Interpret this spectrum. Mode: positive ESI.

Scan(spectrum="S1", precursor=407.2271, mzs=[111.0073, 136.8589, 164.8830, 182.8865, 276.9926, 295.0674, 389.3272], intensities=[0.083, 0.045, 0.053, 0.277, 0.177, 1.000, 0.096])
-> Composition C20H39O4S2+; not identified further. A better scan would help confirm this. Some main peaks are unassigned, so the spectrum may be mixed. Observed at 29.9 min.

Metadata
Source: Homo sapiens
MS platform: LTQ Orbitrap Velos
Study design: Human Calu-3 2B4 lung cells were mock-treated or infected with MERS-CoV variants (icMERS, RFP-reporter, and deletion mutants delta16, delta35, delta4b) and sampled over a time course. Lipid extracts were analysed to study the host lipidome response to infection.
Run details: method: lipidomics, positive mode; time: 0 hours; treatment: mock infection; material: Calu-3 2B4 cells
Study: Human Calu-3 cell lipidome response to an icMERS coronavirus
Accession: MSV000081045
